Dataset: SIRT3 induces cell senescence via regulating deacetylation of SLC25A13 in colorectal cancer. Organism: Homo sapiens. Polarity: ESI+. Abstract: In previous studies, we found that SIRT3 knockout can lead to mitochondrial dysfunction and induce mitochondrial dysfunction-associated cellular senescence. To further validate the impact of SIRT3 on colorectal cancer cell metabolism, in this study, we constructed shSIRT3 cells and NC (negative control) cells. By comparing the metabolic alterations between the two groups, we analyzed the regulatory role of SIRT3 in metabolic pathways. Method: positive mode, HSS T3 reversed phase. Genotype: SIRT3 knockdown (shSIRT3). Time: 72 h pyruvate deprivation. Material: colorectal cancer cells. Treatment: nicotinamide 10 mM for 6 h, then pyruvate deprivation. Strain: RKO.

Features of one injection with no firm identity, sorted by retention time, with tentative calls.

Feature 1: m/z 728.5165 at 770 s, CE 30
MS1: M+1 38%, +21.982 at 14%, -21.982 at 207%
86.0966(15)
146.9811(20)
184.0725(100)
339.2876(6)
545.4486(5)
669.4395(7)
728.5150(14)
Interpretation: Best ion formula, uncertain: C38H76NNaO8P+. Class: Glycerophospholipids. Estimated probability 0.87.
Peak assignments: 86.0966 C5H12N+; 146.9811 C2H5NaO4P+; 728.5150 precursor

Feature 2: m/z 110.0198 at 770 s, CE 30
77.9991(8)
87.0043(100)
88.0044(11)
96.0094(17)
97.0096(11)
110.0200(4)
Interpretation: Reads as magnesium adduct ion (MgC2H4N3O+). This scan alone may not settle the call. Estimated probability 0.90.

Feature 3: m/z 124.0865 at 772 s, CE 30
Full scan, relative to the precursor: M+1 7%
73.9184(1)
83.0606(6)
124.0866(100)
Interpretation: Composition C6H10N3+; not identified further. This scan alone may not settle the call. Estimated probability 0.94.
Peak assignments: 83.0606 C4H7N2+ loss of C2H3N; 124.0866 precursor

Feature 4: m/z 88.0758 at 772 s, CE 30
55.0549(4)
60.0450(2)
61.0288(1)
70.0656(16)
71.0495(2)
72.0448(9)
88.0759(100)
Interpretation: C4H10NO+; most likely C4H9NO as [M+H]+. No structure assigned. Estimated probability 0.80. The spectrum may be mixed.
Peak assignments: 60.0450 C2H6NO+ loss of C2H4; 70.0656 C4H8N+ loss of H2O; 71.0495 C4H7O+ loss of NH3; 72.0448 C3H6NO+ loss of CH4; 88.0759 precursor

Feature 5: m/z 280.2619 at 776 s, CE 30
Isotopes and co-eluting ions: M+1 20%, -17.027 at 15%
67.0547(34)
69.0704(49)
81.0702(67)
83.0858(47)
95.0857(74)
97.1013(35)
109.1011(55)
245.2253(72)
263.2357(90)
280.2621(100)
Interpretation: Composition C18H34NO+; not identified further. Class: Fatty Acyls. Estimated probability 1.00.
Peak assignments: 67.0547 C5H7+; 69.0704 C5H9+; 81.0702 C6H9+ loss of C12H25NO; 83.0858 C6H11+ loss of C12H23NO; 95.0857 C7H11+ loss of C11H23NO; 97.1013 C7H13+ loss of C11H21NO; 109.1011 C8H13+ loss of C10H21NO; 245.2253 C18H29+ loss of H2O + NH3; 263.2357 C18H31O+ loss of NH3; 280.2621 precursor

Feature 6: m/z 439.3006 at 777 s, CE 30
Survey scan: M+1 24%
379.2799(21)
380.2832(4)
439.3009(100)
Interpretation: Best ion formula, uncertain: C23H44NaO6+. Estimated probability 0.89.
Peak assignments: 379.2799 C21H40NaO4+ loss of C2H4O2; 439.3009 precursor
Ranked candidates for C23H44O6 [M+Na]+: 0.33 2-O-[(3r)-3-(acetyloxy)octadecanoyl]-glycerol, CCCCCCCCCCCCCCCC(CC(=O)OC(CO)CO)OC(C)=O; 0.67 not listed

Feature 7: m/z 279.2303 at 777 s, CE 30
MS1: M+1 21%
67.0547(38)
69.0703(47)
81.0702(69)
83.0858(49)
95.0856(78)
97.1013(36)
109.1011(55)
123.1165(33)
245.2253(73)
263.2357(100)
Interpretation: Composition C18H31O2+; not identified further. Estimated probability 1.00.
Peak assignments: 67.0547 C5H7+; 69.0703 C5H9+; 81.0702 C6H9+ loss of C12H22O2; 83.0858 C6H11+ loss of C12H20O2; 95.0856 C7H11+ loss of C11H20O2; 97.1013 C7H13+ loss of C11H18O2; 109.1011 C8H13+ loss of C10H18O2; 123.1165 C9H15+ loss of C9H16O2

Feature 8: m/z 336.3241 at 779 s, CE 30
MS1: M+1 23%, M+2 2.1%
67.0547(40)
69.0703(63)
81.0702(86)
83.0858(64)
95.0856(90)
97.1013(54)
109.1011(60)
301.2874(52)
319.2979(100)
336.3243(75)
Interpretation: Composition C22H42NO+; not identified further. Estimated probability 0.99.
Peak assignments: 67.0547 C5H7+; 69.0703 C5H9+; 81.0702 C6H9+; 83.0858 C6H11+; 95.0856 C7H11+; 97.1013 C7H13+; 109.1011 C8H13+; 301.2874 C22H37+ loss of H2O + NH3; 336.3243 precursor

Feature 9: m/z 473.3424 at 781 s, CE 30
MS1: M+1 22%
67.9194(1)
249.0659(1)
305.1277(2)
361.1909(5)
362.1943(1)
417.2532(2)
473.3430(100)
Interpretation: Best ion formula, uncertain: C24H50NaO7+. Another ion of the same compound would help confirm this.

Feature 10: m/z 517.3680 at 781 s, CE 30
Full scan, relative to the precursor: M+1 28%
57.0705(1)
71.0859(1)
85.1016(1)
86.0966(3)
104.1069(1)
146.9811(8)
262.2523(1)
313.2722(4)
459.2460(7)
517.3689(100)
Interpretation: Fragments with one fitting formula: 104.1069 C5H14NO+, 86.0966 C5H12N+, 85.1016 C6H13+, 71.0859 C5H11+.

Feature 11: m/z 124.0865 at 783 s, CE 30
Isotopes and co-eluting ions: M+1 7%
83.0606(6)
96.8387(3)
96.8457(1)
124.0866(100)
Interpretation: Composition C6H10N3+; not identified further. This scan alone may not settle the call. Estimated probability 0.95.
Peak assignments: 83.0606 C4H7N2+ loss of C2H3N; 124.0866 precursor

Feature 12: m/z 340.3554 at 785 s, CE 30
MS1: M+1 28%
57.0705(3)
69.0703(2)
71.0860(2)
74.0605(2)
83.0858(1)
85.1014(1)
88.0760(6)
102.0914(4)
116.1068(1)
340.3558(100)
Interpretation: Tentatively Docosanamide, CCCCCCCCCCCCCCCCCCCCCC(N)=O or a related isomer (C22H45NO, [M+H]+). Class: Fatty Acyls. Estimated probability 0.65.
Peak assignments: 57.0705 C4H9+; 69.0703 C5H9+; 71.0860 C5H11+; 74.0605 C3H8NO+; 83.0858 C6H11+; 85.1014 C6H13+; 88.0760 C4H10NO+; 102.0914 C5H12NO+; 116.1068 C6H14NO+; 340.3558 precursor
Ranked candidates for C22H45NO [M+H]+: 0.65 Docosanamide, CCCCCCCCCCCCCCCCCCCCCC(N)=O; 0.35 not listed

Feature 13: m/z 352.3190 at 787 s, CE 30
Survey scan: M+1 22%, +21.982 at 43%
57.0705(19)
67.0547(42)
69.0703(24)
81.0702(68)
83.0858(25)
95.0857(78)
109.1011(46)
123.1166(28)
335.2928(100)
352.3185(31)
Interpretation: A weak lead: FA 22:3, C22H38O2, [M+NH4]+. Estimated probability 0.52.
Peak assignments: 57.0705 C4H9+; 67.0547 C5H7+; 69.0703 C5H9+; 81.0702 C6H9+; 83.0858 C6H11+; 95.0857 C7H11+; 109.1011 C8H13+; 123.1166 C9H15+; 335.2928 C22H39O2+ loss of NH3; 352.3185 precursor

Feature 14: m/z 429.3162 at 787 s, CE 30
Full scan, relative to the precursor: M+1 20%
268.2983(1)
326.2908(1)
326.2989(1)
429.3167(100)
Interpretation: Composition C22H46NaO6+; not identified further. Another ion of the same compound would help confirm this.

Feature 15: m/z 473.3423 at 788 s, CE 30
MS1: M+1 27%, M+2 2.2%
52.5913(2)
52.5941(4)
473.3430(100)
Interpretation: Composition C24H50NaO7+; not identified further. Another ion of the same compound would help confirm this.
